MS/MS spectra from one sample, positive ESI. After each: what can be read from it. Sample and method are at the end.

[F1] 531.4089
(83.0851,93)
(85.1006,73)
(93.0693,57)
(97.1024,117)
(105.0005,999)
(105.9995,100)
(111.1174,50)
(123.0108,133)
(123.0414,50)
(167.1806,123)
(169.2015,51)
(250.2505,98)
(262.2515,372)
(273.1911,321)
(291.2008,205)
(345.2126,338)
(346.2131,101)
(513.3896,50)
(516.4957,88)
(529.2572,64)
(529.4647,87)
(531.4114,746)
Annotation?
Small ions: 111.1174 C8H15+, 93.0693 C7H9+, 85.1006 C6H13+, 83.0851 C6H11+. No confident formula. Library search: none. It comes off at 753 s.

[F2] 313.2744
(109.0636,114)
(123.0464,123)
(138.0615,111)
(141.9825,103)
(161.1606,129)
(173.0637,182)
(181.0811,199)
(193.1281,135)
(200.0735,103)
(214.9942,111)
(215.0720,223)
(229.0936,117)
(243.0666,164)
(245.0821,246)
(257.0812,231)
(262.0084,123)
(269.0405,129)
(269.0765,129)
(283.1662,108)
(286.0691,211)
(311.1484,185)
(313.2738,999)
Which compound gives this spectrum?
Tentative composition C19H37O3+. A better scan would help confirm this. Much of the strong signal is not assigned to this ion. It comes off at 745 s.

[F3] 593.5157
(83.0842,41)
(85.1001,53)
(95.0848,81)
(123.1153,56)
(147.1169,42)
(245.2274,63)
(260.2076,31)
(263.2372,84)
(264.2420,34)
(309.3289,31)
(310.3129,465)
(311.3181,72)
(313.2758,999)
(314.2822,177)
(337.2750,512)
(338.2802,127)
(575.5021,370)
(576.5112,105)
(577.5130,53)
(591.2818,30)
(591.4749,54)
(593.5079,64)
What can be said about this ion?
Ion formula C37H69O5+; adduct and structure open. A better scan would help confirm this. It comes off at 746 s.

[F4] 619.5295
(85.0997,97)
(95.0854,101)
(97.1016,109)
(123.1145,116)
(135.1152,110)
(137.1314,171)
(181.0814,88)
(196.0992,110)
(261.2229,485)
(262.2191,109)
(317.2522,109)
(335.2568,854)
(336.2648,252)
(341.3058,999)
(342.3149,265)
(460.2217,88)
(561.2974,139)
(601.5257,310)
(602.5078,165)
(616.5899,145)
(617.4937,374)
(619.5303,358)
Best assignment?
Tentative composition C39H71O5+. It comes off at 759 s.

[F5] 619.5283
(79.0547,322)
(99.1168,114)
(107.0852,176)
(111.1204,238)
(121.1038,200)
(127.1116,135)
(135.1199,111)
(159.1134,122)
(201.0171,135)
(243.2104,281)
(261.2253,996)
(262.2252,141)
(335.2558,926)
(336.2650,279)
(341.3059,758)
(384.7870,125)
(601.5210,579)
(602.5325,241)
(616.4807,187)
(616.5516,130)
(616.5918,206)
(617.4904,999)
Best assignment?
Tentative composition C39H71O5+. It comes off at 760 s.

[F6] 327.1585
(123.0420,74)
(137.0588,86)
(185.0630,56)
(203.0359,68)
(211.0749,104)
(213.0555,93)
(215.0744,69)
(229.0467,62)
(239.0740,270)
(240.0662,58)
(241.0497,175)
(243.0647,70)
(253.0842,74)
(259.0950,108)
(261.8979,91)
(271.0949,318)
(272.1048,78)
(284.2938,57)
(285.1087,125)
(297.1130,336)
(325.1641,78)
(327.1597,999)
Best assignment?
Mass differences fit C4H8 to 271.0949, C5H8 to 259.0950. Ion formula C20H23O4+; adduct and structure open. A better scan would help confirm this. It comes off at 750 s.

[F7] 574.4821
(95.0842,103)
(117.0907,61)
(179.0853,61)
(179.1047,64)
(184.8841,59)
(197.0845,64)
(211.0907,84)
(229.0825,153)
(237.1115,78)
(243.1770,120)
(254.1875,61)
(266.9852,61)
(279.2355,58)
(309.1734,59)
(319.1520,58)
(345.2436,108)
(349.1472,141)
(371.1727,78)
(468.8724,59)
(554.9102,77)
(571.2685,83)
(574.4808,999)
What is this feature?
Tentative composition C36H64NO4+. A better scan would help confirm this. It comes off at 754 s.

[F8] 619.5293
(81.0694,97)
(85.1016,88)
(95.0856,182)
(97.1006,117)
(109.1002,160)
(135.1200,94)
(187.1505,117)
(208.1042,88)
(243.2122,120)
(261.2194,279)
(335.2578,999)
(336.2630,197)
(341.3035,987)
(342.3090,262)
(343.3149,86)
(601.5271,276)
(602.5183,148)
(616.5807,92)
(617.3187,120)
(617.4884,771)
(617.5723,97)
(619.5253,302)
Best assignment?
Tentative composition C39H71O5+. It comes off at 758 s.

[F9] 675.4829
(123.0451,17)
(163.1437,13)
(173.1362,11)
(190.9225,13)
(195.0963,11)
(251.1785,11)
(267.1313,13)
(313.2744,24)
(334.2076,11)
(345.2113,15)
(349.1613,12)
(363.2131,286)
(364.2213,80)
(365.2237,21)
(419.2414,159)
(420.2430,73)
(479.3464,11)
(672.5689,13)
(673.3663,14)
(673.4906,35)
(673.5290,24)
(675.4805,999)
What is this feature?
Tentative composition C38H68NaO8+. A better scan would help confirm this. It comes off at 747 s.
Structure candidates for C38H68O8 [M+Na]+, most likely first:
- CCCCCCCCCCCCCCCC(=O)OCC(O)C1OC(=O)C(OC(=O)CCCCCCCCCCCCCCC)=C1O (0.27)
- CCCCCCCCCCCCCCCC(=O)OCC(OC(=O)CCCCCCCCCCCCCCC)C1OC(=O)C(O)=C1O (0.14)
- CCCCCCCCCCCCCCCC(=O)OC1=C(O)C(=O)OC1C(CO)OC(=O)CCCCCCCCCCCCCCC (0.07)
- other (0.52)

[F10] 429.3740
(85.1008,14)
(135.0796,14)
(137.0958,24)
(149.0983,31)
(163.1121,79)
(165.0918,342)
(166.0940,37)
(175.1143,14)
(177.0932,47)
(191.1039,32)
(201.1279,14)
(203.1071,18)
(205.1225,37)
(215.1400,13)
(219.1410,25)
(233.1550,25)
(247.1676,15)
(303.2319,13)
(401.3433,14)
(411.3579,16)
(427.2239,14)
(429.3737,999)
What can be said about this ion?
Ion formula C29H49O2+; adduct and structure open. A better scan would help confirm this. It comes off at 744 s.
Structure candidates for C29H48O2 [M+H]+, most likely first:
- Cc1c(C)c2c(c(C)c1O)C=CC(C)(CCCC(C)CCCC(C)CCCC(C)C)O2 (0.24)
- C=C(C)C(CCC(C)CCCC(C)C)CCC1(C)CCc2c(C)c(O)c(C)c(C)c2O1 (0.04)
- other (0.72)

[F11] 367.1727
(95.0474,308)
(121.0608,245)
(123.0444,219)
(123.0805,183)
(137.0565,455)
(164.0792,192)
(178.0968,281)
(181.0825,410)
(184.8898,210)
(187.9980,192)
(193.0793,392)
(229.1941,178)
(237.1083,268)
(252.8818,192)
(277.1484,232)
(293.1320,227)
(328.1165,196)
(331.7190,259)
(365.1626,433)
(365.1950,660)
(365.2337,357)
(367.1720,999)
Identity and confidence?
Tentative composition C17H28NaO7+. This spectrum alone may not be enough to confirm it. Much of the strong signal is not assigned to this ion. It comes off at 754 s.

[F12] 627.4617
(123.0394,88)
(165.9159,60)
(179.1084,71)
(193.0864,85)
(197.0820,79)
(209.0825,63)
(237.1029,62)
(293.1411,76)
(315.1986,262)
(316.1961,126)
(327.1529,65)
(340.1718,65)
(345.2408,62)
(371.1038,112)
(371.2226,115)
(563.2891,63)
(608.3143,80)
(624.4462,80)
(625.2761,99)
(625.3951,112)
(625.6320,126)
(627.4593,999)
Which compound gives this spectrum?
Tentative composition C37H64NaO6+. A better scan would help confirm this. It comes off at 755 s.

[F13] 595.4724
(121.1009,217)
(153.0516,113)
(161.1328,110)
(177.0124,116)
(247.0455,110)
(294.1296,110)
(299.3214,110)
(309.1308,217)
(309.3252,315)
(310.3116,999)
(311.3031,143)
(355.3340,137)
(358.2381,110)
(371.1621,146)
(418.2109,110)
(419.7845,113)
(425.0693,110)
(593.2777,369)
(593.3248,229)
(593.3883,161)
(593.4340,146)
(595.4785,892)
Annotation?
Small ions: 161.1328 C12H17+, 121.1009 C9H13+. No confident formula. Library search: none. It comes off at 759 s.

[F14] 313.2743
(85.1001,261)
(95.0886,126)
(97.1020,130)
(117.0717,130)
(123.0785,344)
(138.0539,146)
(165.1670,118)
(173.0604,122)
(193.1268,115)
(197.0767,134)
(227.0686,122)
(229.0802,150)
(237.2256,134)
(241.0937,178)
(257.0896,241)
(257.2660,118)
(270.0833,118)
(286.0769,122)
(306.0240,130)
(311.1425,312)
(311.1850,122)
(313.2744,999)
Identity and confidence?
Ion formula C19H37O3+; adduct and structure open. A better scan would help confirm this. Much of the strong signal is not assigned to this ion. It comes off at 746 s.

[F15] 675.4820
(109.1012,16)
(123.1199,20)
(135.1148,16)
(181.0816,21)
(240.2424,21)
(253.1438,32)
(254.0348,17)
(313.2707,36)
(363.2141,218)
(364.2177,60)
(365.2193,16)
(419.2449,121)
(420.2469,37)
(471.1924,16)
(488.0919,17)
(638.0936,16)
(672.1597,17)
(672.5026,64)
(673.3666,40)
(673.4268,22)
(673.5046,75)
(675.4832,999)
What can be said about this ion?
Tentative composition C38H68NaO8+. It comes off at 746 s.

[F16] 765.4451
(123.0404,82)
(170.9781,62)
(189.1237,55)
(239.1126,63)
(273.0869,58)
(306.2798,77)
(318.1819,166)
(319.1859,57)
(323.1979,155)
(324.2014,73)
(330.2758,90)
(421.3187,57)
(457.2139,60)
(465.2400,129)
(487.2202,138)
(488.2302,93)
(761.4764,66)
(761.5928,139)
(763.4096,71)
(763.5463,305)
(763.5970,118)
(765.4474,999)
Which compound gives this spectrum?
No confident formula. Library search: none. It comes off at 757 s.

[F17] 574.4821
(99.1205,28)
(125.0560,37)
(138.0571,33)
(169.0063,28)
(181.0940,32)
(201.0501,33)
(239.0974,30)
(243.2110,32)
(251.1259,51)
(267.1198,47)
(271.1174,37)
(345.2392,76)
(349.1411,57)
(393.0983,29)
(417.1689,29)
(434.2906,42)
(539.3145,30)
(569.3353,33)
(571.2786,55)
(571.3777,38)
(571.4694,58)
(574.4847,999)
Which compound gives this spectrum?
Tentative composition C36H64NO4+. A better scan would help confirm this. It comes off at 754 s.

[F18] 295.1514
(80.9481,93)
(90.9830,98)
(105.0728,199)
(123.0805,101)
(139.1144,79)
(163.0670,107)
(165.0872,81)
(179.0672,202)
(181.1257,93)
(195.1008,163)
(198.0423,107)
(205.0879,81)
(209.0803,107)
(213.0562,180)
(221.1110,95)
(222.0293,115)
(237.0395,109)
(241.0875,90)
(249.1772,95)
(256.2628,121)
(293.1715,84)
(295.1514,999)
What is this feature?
Tentative composition C14H24NaO5+. A better scan would help confirm this. It comes off at 757 s.

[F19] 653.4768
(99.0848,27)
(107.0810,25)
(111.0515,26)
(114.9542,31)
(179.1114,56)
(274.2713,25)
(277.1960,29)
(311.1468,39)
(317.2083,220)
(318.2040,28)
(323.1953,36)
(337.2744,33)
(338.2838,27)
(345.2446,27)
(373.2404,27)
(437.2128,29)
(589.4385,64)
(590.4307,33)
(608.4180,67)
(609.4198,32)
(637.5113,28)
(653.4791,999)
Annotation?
Mass differences fit C2H7N to 608.4180. Small ions: 107.0810 C3H11N2O2+. No confident formula. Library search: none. It comes off at 748 s.

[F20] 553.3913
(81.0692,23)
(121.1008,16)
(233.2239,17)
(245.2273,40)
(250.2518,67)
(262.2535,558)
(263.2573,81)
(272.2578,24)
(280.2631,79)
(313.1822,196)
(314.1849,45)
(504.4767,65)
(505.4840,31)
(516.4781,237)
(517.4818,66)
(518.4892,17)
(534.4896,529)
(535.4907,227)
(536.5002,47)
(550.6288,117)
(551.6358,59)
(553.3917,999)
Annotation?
Tentative composition C30H58NaO5S+. A better scan would help confirm this. Much of the strong signal is not assigned to this ion. It comes off at 753 s.

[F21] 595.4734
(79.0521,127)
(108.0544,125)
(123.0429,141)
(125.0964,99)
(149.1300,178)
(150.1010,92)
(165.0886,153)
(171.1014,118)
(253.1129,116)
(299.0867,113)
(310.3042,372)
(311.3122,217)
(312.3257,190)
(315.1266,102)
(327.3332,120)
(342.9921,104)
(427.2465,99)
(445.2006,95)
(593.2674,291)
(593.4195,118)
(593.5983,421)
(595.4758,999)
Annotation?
Small ions: 171.1014 C9H15O3+, 125.0964 C8H13O+. No confident formula. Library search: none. It comes off at 757 s.

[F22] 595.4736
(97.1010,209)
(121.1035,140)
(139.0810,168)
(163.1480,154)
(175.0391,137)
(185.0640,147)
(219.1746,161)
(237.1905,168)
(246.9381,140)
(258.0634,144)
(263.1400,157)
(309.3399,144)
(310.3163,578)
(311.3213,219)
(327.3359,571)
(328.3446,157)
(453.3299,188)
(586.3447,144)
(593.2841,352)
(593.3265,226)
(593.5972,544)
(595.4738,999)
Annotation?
Small ions: 163.1480 C12H19+, 97.1010 C7H13+. No confident formula. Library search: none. It comes off at 755 s.

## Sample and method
Species: Citrus sinensis
Acquired on: maXis 4G
Preparation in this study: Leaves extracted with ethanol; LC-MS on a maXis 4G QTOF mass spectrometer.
Material: leaf
Method: maXis 4G LC-MS
Extract: ethanol
Project: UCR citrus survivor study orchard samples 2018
